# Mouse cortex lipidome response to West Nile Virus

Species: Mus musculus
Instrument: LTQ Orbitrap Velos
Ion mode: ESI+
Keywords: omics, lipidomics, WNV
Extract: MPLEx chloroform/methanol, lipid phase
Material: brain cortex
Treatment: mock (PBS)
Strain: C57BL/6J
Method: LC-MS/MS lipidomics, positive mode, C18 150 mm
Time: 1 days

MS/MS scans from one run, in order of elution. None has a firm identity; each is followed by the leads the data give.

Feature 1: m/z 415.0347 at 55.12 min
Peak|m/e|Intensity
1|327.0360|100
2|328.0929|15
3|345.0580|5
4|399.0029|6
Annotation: Reads as inorganic or metal-containing ion. This scan alone may not settle the call.

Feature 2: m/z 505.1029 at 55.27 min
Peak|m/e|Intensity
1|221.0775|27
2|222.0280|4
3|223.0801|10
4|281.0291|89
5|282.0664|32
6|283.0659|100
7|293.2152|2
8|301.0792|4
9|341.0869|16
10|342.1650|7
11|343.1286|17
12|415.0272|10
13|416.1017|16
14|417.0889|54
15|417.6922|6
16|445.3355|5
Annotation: Reads as siloxane background ion. This scan alone may not settle the call.

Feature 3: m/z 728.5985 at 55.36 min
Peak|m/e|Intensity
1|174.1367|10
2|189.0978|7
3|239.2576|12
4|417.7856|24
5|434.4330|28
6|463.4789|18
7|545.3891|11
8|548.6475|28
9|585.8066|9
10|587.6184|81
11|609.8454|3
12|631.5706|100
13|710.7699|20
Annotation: Ion formula probably C42H82NO8+. This scan alone may not settle the call.

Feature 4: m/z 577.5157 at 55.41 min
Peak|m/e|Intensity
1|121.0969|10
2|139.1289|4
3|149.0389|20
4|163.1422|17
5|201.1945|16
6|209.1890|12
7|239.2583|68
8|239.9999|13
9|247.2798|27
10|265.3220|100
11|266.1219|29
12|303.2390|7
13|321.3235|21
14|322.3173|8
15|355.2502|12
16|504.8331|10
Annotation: Composition C37H69O4+; not identified further. This scan alone may not settle the call.

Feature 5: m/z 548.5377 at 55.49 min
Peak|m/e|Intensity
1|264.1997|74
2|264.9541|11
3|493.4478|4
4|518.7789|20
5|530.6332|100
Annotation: Reads as inorganic or metal-containing ion.

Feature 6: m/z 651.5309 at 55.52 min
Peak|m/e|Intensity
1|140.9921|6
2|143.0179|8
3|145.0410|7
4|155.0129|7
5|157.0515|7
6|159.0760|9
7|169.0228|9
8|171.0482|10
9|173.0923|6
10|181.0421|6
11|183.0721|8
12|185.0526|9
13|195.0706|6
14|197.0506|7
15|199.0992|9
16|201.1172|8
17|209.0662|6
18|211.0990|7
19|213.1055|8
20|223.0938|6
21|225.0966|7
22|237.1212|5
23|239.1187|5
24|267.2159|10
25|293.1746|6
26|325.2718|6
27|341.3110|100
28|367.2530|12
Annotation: Composition C43H71O4+; not identified further. This scan alone may not settle the call. Much of the strong signal is not assigned to this ion.

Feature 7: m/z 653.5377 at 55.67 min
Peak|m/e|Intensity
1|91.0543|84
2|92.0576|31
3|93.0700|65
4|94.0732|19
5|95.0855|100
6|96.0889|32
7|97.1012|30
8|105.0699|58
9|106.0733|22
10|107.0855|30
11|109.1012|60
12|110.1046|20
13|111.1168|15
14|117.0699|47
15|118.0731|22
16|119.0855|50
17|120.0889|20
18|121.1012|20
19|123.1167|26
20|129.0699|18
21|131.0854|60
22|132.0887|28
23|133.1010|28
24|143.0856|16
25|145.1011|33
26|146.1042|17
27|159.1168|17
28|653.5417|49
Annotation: Low-mass fragments fit 159.1168 C12H15+, 145.1011 C11H13+, 143.0856 C11H11+, 133.1010 C10H13+, 131.0854 C10H11+, 129.0699 C10H9+, 123.1167 C9H15+, 121.1012 C9H13+, 119.0855 C9H11+, 117.0699 C9H9+, 111.1168 C8H15+, 109.1012 C8H13+, 107.0855 C8H11+, 105.0699 C8H9+, 97.1012 C7H13+, 95.0855 C7H11+, 93.0700 C7H9+, 91.0543 C7H7+. Often a marker: 91.0543 (benzyl or tropylium); isomers are possible.

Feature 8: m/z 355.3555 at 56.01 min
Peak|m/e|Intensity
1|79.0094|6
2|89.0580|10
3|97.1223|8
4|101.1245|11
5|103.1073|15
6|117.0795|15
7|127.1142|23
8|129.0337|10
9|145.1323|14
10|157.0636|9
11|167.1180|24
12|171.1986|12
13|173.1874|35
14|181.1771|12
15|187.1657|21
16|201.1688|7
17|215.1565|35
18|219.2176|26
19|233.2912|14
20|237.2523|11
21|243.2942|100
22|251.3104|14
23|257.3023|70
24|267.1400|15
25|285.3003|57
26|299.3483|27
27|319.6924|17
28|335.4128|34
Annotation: Composition C23H47O2+; not identified further. This scan alone may not settle the call. Much of the strong signal is not assigned to this ion.

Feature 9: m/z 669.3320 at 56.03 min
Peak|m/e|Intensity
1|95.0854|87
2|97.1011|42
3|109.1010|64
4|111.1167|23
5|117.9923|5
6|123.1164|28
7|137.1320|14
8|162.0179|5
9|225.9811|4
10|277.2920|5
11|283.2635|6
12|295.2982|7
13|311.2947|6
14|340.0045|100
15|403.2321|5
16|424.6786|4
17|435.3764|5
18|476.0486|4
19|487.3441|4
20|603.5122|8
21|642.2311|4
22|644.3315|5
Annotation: Low-mass fragments fit 137.1320 C10H17+, 123.1164 C9H15+, 111.1167 C8H15+, 109.1010 C8H13+, 97.1011 C7H13+, 95.0854 C7H11+.

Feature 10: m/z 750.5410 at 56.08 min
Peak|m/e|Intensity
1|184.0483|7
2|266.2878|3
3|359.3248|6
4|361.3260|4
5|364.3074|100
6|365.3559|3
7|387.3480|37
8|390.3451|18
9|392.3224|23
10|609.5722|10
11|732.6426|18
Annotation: Ion formula probably C43H77NO7P+. This scan alone may not settle the call.

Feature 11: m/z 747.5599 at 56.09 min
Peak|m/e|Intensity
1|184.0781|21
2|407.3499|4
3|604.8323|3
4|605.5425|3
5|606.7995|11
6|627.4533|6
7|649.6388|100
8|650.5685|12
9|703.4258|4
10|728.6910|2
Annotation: Ion formula probably C40H80N2O8P+. This scan alone may not settle the call. Much of the strong signal is not assigned to this ion.

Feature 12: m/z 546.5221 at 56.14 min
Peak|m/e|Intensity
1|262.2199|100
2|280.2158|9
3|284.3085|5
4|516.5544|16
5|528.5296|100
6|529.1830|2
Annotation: Composition C36H68NO2+; not identified further. This scan alone may not settle the call. Much of the strong signal is not assigned to this ion.

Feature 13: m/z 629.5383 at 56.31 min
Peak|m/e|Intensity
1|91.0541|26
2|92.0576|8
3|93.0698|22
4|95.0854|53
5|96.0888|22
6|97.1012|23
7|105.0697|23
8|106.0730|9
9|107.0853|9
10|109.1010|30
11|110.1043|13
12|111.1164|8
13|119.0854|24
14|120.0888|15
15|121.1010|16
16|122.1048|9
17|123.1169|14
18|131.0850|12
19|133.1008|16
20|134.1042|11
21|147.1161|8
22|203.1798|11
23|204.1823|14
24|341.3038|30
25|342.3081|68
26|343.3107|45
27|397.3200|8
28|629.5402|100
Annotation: Low-mass fragments fit 147.1161 C11H15+, 133.1008 C10H13+, 131.0850 C10H11+, 123.1169 C9H15+, 121.1010 C9H13+, 119.0854 C9H11+, 111.1164 C8H15+, 109.1010 C8H13+, 107.0853 C8H11+, 105.0697 C8H9+, 97.1012 C7H13+, 95.0854 C7H11+, 93.0698 C7H9+, 91.0541 C7H7+. Often a marker: 91.0541 (benzyl or tropylium); isomers are possible.

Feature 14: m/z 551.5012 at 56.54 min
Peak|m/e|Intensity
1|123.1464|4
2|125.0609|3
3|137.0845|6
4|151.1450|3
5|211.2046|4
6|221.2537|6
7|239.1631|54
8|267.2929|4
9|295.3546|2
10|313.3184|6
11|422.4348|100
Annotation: Ion formula probably C35H67O4+. This scan alone may not settle the call.

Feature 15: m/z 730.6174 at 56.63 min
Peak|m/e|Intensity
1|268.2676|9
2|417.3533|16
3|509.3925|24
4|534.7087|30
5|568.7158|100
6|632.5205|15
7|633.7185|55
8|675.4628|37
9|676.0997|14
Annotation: Composition C42H84NO8+; not identified further. This scan alone may not settle the call.

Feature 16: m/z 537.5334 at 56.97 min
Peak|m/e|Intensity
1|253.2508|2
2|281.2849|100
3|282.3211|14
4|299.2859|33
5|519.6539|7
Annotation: Ion formula probably C34H69N2O2+.

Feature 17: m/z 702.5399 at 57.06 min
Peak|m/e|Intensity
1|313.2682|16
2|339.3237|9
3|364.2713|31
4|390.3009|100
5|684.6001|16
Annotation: Composition C39H77NO7P+; not identified further. This scan alone may not settle the call.

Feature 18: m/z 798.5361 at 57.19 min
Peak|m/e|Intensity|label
1|414.2963|10|
2|505.3823|5|
3|657.6594|17|
4|675.6593|8|
5|755.5369|100|C44H77NaO6P+ (HNCO lost)
6|756.4449|4|
Annotation: Tentatively the lipid PE O-40:7 (C45H78NO7P, [M+Na]+). This scan alone may not settle the call.

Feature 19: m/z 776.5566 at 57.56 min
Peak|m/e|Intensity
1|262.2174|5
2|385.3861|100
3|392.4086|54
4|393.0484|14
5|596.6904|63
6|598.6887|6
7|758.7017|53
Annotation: Ion formula probably C45H79NO7P+. Much of the strong signal is not assigned to this ion.
